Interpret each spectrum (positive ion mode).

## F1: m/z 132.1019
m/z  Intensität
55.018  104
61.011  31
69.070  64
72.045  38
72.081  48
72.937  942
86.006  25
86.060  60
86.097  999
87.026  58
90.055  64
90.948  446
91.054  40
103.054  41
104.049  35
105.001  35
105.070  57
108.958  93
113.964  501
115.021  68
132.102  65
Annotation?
[M+H]+ of C6H13NO2; a weak lead is Leucine, CC(C)CC(N)C(=O)O or something close to it. Some main peaks are unassigned, so the spectrum may be mixed. Eluted at 0.8 min.

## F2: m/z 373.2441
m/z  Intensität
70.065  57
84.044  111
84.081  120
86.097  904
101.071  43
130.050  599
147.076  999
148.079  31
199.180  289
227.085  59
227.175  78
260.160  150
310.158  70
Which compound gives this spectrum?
[M+H]+ of C17H32N4O5; a weak lead is Ile-Ile-Gln, CCC(C)C(N)C(=O)NC(C(=O)NC(CCC(N)=O)C(=O)O)C(C)CC or something close to it. Eluted at 0.9 min.
Chance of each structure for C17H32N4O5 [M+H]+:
Leu-Leu-Gln, CC(C)CC(N)C(=O)NC(CC(C)C)C(=O)NC(CCC(N)=O)C(=O)O, p=0.12
Ile-Ile-Gln, CCC(C)C(N)C(=O)NC(C(=O)NC(CCC(N)=O)C(=O)O)C(C)CC, p=0.09
Leu-Ile-Gln, CCC(C)C(NC(=O)C(N)CC(C)C)C(=O)NC(CCC(N)=O)C(=O)O, p=0.08
Ile-Leu-Gln, CCC(C)C(N)C(=O)NC(CC(C)C)C(=O)NC(CCC(N)=O)C(=O)O, p=0.07
something else, p=0.64
Peak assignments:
70.065 C4H8N+
84.044 C4H6NO+
84.081 C5H10N+
86.097 C5H12N+
101.071 C4H9N2O+
130.050 C5H8NO3+
147.076 C5H11N2O3+
199.180 C11H23N2O+
227.175 C12H23N2O2+
260.160 C11H22N3O4+

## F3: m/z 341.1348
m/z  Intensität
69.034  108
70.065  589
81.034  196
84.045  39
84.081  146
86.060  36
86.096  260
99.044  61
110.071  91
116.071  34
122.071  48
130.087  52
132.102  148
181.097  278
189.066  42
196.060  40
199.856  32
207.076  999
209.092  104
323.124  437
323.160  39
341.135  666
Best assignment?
Ion formula probably C15H21N2O7+. Eluted at 0.8 min.
Chance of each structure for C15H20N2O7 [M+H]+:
Cc1cc2[nH]c(=O)c(=O)n(CC(O)C(O)C(O)CO)c2cc1CO (in silico), p=0.12
something else, p=0.88
Peak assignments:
69.034 C4H5O+
70.065 C4H8N+
81.034 C5H5O+
84.081 C5H10N+
86.096 C5H12N+
99.044 C5H7O2+
130.087 C6H12NO2+
132.102 C6H14NO2+
181.097 C9H13N2O2+
189.066 C10H9N2O2+
196.060 C9H10NO4+
207.076 C10H11N2O3+
209.092 C10H13N2O3+
323.124 C15H19N2O6+ (H2O lost)
341.135 precursor

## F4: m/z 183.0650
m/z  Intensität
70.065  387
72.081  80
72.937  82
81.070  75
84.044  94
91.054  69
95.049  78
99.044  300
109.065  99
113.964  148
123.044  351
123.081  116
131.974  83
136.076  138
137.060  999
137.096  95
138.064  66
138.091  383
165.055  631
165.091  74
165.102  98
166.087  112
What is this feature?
Precursor loses H2O to 165.055, CH2O2 to 137.060, C2H4O2 to 123.044. Fragments with one fitting formula: 123.081 C8H11O+, 123.044 C7H7O2+, 109.065 C7H9O+, 99.044 C5H7O2+, 95.049 C6H7O+, 91.054 C7H7+, 81.070 C6H9+. Eluted at 0.8 min.

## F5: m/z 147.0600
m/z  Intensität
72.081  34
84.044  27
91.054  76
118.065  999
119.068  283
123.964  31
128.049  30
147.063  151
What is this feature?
Unassigned. Eluted at 0.9 min.

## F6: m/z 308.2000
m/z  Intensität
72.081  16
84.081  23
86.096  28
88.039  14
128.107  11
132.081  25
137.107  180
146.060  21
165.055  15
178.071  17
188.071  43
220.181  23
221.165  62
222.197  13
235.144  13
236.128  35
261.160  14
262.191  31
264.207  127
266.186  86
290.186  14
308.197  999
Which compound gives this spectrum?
Fragments with one fitting formula: 132.081 C9H10N+, 128.107 C7H14NO+, 88.039 C3H6NO2+, 86.096 C5H12N+, 84.081 C5H10N+, 72.081 C4H10N+. Eluted at 0.8 min.

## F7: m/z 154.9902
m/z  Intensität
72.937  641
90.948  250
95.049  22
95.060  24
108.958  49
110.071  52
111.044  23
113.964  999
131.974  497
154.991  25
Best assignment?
Likely inorganic or metal-containing ion. Eluted at 0.8 min.

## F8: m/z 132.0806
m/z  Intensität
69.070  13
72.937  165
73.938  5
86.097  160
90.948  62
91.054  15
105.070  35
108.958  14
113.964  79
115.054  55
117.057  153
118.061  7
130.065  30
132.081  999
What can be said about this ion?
Composition C9H10N+; not identified further. Eluted at 0.9 min.

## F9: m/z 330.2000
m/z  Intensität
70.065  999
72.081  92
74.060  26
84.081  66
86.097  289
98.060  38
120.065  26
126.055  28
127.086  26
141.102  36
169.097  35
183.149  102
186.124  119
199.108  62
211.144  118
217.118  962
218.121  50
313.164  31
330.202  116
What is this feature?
[M+H]+ of C15H27N3O5; a weak lead is Ile-Pro-Thr, CCC(C)C(N)C(=O)N1CCCC1C(=O)NC(C(=O)O)C(C)O or something close to it. Eluted at 0.8 min.
Chance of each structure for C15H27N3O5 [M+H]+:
Ile-Pro-Thr, CCC(C)C(N)C(=O)N1CCCC1C(=O)NC(C(=O)O)C(C)O, p=0.61
Leu-Pro-Thr, CC(C)CC(N)C(=O)N1CCCC1C(=O)NC(C(=O)O)C(C)O, p=0.12
something else, p=0.27
Peak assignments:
70.065 C4H8N+
72.081 C4H10N+
84.081 C5H10N+
86.097 C5H12N+
183.149 C10H19N2O+
186.124 C8H16N3O2+
199.108 C9H15N2O3+
211.144 C11H19N2O2+
217.118 C9H17N2O4+
330.202 precursor

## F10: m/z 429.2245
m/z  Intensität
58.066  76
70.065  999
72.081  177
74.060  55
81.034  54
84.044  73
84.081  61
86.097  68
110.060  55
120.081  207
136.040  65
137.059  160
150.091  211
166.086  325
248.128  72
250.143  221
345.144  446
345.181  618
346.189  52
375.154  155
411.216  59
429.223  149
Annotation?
Ion formula probably C20H33N2O8+. This scan alone may not settle the call. Eluted at 0.9 min.
Chance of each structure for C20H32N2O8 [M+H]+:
COc1cc(CCC(=O)NCCCCNCC(=O)C(O)C(O)C(O)CO)ccc1O (in silico), p=0.12
something else, p=0.88
Peak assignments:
58.066 C3H8N+
70.065 C4H8N+
72.081 C4H10N+
74.060 C3H8NO+
81.034 C5H5O+
84.044 C4H6NO+
84.081 C5H10N+
86.097 C5H12N+
110.060 C6H8NO+
120.081 C8H10N+
136.040 C7H6NO2+
137.059 C8H9O2+
150.091 C9H12NO+
166.086 C9H12NO2+
248.128 C14H18NO3+
250.143 C14H20NO3+
345.144 C18H21N2O5+ (C2H12O3 lost)
345.181 C19H25N2O4+ (CH8O4 lost)
429.223 precursor

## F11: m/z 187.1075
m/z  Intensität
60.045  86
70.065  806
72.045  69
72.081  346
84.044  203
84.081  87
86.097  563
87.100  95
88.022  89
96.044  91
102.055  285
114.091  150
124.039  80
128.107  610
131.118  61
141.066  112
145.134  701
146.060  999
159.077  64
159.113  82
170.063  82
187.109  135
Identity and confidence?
Ion formula probably C8H15N2O3+. Eluted at 0.8 min.
Peak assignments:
60.045 C2H6NO+
70.065 C4H8N+
72.045 C3H6NO+
72.081 C4H10N+
84.044 C4H6NO+
84.081 C5H10N+
86.097 C5H12N+
96.044 C5H6NO+ (C3H9NO2 lost)
102.055 C4H8NO2+ (C4H7NO lost)
114.091 C6H12NO+ (C2H3NO2 lost)
124.039 C6H6NO2+ (C2H9NO lost)
128.107 C7H14NO+ (CHNO2 lost)
131.118 C6H15N2O+ (C2O2 lost)
141.066 C6H9N2O2+ (C2H6O lost)
159.077 C6H11N2O3+ (C2H4 lost)
159.113 C7H15N2O2+ (CO lost)
187.109 precursor

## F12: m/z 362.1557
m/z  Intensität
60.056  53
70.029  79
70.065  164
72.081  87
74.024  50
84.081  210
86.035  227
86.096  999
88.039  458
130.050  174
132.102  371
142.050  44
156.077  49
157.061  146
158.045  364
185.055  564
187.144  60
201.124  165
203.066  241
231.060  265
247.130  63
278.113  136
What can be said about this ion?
Ion C14H24N3O8+, likely [M+H]+ of C14H23N3O8; structure open. Likely class: Polypeptides. Eluted at 0.8 min.
Chance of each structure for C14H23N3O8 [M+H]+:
Asp-Asp-Ile, CCC(C)C(NC(=O)C(CC(=O)O)NC(=O)C(N)CC(=O)O)C(=O)O, p=0.15
Asp-Asp-Leu, CC(C)CC(NC(=O)C(CC(=O)O)NC(=O)C(N)CC(=O)O)C(=O)O, p=0.14
something else, p=0.71
Peak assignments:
70.029 C3H4NO+
70.065 C4H8N+
72.081 C4H10N+
74.024 C2H4NO2+
84.081 C5H10N+
86.096 C5H12N+
88.039 C3H6NO2+
130.050 C5H8NO3+
132.102 C6H14NO2+
142.050 C6H8NO3+
156.077 C6H10N3O2+
157.061 C6H9N2O3+
158.045 C6H8NO4+
185.055 C7H9N2O4+
187.144 C9H19N2O2+
201.124 C9H17N2O3+
203.066 C7H11N2O5+
231.060 C8H11N2O6+
278.113 C13H16N3O4+ (CH8O4 lost)

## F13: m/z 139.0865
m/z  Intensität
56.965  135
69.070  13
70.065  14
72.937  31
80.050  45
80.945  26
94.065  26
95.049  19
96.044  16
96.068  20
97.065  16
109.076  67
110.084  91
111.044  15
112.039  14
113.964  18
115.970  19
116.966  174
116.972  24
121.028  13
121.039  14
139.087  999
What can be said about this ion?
Ion formula probably C7H11N2O+. This spectrum alone may not be enough to confirm it. Eluted at 0.8 min.

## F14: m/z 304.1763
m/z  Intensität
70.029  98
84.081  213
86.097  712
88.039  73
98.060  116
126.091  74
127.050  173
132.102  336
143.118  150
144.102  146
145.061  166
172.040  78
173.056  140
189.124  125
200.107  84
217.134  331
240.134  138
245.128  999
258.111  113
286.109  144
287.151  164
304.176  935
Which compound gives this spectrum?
Ion formula probably C15H22N5O2+. Eluted at 0.8 min.
Chance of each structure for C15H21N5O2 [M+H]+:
N=C(N)NCCCC1NC(=O)C(Cc2ccccc2)NC1=O, p=0.41
something else, p=0.59
Peak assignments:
70.029 C3H4NO+
84.081 C5H10N+
86.097 C5H12N+
88.039 C3H6NO2+
98.060 C5H8NO+
126.091 C7H12NO+
127.050 C5H7N2O2+
132.102 C6H14NO2+
143.118 C7H15N2O+
144.102 C7H14NO2+
172.040 C10H6NO2+
200.107 C13H14NO+
217.134 C13H17N2O+ (C2H5N3O lost)
245.128 C14H17N2O2+ (CH5N3 lost)
258.111 C13H14N4O2+•
287.151 C15H19N4O2+ (NH3 lost)
304.176 precursor

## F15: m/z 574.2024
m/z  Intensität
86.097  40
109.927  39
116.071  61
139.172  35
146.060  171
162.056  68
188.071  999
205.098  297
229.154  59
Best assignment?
Ranked ion formulas (unconfirmed): C27H32N3O11+ (score 0.12, explains 80%). Fragments with one fitting formula: 116.071 C5H10NO2+. Eluted at 0.9 min.

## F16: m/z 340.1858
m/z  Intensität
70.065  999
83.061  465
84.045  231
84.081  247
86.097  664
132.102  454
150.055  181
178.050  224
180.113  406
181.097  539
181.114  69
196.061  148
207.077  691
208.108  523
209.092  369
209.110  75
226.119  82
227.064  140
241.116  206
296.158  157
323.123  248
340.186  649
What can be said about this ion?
Ion formula probably C16H26N3O5+. This ion alone may not settle the call. Eluted at 0.8 min.
Peak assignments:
70.065 C4H8N+
83.061 C4H7N2+
84.045 C4H6NO+
84.081 C5H10N+
86.097 C5H12N+
132.102 C6H14NO2+
150.055 C8H8NO2+
178.050 C9H8NO3+
180.113 C9H14N3O+
181.097 C9H13N2O2+
196.061 C9H10NO4+
207.077 C10H11N2O3+
208.108 C10H14N3O2+
209.092 C10H13N2O3+
226.119 C10H16N3O3+
340.186 precursor

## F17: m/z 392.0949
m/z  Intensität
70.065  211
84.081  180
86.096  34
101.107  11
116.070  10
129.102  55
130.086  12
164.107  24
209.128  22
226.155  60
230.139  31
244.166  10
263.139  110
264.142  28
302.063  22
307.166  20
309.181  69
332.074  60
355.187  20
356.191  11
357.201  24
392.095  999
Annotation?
Precursor loses C2H4O2 to 332.074. Fragments with one fitting formula: 164.107 C10H14NO+, 130.086 C6H12NO2+, 129.102 C6H13N2O+, 101.107 C5H13N2+, 86.096 C5H12N+, 84.081 C5H10N+, 70.065 C4H8N+. Eluted at 0.9 min.

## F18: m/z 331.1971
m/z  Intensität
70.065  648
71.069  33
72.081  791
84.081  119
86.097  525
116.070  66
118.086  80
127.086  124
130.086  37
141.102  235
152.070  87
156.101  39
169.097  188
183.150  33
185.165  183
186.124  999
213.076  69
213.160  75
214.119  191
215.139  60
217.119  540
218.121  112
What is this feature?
[M+H]+ of C14H26N4O5; a weak lead is Asn-Val-Val, CC(C)C(NC(=O)C(NC(=O)C(N)CC(N)=O)C(C)C)C(=O)O or something close to it. Eluted at 0.8 min.
Chance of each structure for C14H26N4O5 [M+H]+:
Asn-Val-Val, CC(C)C(NC(=O)C(NC(=O)C(N)CC(N)=O)C(C)C)C(=O)O, p=0.37
something else, p=0.63
Peak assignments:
70.065 C4H8N+
72.081 C4H10N+
84.081 C5H10N+
86.097 C5H12N+
116.070 C5H10NO2+
118.086 C5H12NO2+
127.086 C6H11N2O+
141.102 C7H13N2O+
152.070 C8H10NO2+
169.097 C8H13N2O2+
185.165 C10H21N2O+
186.124 C8H16N3O2+
213.076 C10H13O5+
213.160 C11H21N2O2+
214.119 C9H16N3O3+
215.139 C10H19N2O3+
217.119 C9H17N2O4+

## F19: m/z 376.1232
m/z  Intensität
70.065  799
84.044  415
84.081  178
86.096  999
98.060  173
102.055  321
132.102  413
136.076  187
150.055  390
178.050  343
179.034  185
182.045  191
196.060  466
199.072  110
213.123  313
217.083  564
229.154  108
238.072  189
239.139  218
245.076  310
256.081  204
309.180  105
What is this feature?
Ion C15H22NO10+, likely [M+H]+ of C15H21NO10; structure open. Eluted at 0.9 min.
Peak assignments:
70.065 C4H8N+
84.044 C4H6NO+
84.081 C5H10N+
86.096 C5H12N+
98.060 C5H8NO+
102.055 C4H8NO2+
132.102 C6H14NO2+
136.076 C8H10NO+
150.055 C8H8NO2+
178.050 C9H8NO3+
179.034 C9H7O4+
182.045 C8H8NO4+
196.060 C9H10NO4+
238.072 C11H12NO5+
256.081 C11H14NO6+

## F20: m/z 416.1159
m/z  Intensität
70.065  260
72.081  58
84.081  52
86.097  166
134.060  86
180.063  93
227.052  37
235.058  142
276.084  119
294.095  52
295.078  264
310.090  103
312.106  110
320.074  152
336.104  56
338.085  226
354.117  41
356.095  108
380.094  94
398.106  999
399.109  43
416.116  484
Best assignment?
Ion formula probably C15H23NNaO11+. This spectrum alone may not be enough to confirm it. Eluted at 0.8 min.
Chance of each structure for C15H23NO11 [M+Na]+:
CC(=O)NC1C(O)CC(O)(C(=O)O)OC1C(OC(C)=O)C(O)COC(C)=O, p=0.07
CC(=O)NC1C(O)CC(O)(C(=O)O)OC1C(O)C(COC(C)=O)OC(C)=O, p=0.05
CC(=O)NC(C(O)CC(=O)C(=O)O)C(O)C(OC(C)=O)C(O)COC(C)=O, p=0.05
something else, p=0.83
Peak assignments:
70.065 C4H8N+
72.081 C4H10N+
84.081 C5H10N+
86.097 C5H12N+
134.060 C8H8NO+
180.063 C7H11NNaO3+
235.058 C10H12NaO5+
276.084 C12H15NNaO5+
294.095 C12H17NNaO6+
295.078 C12H16NaO7+
310.090 C12H17NNaO7+
312.106 C12H19NNaO7+
336.104 C14H19NNaO7+ (CH4O4 lost)
338.085 C13H17NNaO8+ (C2H6O3 lost)
354.117 C14H21NNaO8+ (CH2O3 lost)
356.095 C13H19NNaO9+ (C2H4O2 lost)
398.106 C15H21NNaO10+ (H2O lost)
416.116 precursor

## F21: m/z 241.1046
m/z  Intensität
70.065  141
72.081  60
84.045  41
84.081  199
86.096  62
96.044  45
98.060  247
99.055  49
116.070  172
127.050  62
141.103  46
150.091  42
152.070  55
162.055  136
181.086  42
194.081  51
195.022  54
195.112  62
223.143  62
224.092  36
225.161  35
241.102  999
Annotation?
Fragments with one fitting formula: 116.070 C5H10NO2+, 99.055 C4H7N2O+, 98.060 C5H8NO+, 96.044 C5H6NO+, 86.096 C5H12N+, 84.081 C5H10N+, 84.045 C4H6NO+, 72.081 C4H10N+, 70.065 C4H8N+. Eluted at 0.8 min.

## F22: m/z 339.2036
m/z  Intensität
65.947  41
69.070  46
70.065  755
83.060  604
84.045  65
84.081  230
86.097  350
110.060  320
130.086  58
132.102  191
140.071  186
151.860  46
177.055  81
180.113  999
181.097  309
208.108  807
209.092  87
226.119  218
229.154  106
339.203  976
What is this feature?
Fragments with one fitting formula: 140.071 C7H10NO2+, 132.102 C6H14NO2+, 130.086 C6H12NO2+, 110.060 C6H8NO+, 86.097 C5H12N+, 84.081 C5H10N+, 84.045 C4H6NO+, 83.060 C4H7N2+, 70.065 C4H8N+. Eluted at 0.9 min.

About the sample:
Organism: Homo sapiens
Acquired on: Q Exactive
Preparation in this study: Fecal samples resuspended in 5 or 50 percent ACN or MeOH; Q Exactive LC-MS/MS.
Material: feces
Extract: 5% acetonitrile
Project: Fecal characterization test dataset
MassIVE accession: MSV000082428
